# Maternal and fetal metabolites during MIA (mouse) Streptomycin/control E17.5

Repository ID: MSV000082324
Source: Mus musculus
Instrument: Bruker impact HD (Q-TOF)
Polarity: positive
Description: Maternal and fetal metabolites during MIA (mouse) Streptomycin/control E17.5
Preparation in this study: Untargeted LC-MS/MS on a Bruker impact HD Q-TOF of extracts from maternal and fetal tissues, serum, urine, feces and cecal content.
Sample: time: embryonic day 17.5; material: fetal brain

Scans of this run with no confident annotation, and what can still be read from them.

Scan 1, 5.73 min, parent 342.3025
86.0613:100[C4H8NO+] 342.3043:34[C20H40NO3+ precursor] 104.0696:19 283.2614:15 340.1830:10 105.0685:9 109.0796:8 266.2538:8 86.0965:8[C5H12N+] 187.0973:7 212.8798:7 284.1469:7 163.0301:7 217.1191:7 165.0873:7 109.1014:6[C8H13+] 233.1870:6 247.0915:6 257.2460:6 240.2353:5[C15H30NO+] 311.1967:5 268.7425:4
Assignment: Likely formula C20H39NO3 ([M+H]+, ion C20H40NO3+).
Structure candidates for C20H39NO3 [M+H]+, most likely first: GABA-C16:0, CCCCCCCCCCCCCCCC(=O)NCCCC(=O)O, p=31% | none of these, p=69%

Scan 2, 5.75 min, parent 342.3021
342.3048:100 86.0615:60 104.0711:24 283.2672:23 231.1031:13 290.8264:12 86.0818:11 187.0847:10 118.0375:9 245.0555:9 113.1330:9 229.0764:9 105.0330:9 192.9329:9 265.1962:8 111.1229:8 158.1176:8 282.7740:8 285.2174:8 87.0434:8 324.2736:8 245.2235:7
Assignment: Likely GABA-C16:0, CCCCCCCCCCCCCCCC(=O)NCCCC(=O)O or a close isomer (C20H39NO3, [M+H]+).

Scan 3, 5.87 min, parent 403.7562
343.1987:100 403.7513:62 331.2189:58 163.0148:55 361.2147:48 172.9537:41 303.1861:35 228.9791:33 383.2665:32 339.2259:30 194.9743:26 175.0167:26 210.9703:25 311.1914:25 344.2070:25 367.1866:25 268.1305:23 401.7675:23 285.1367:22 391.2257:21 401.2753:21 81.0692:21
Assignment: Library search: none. Formula: undetermined.
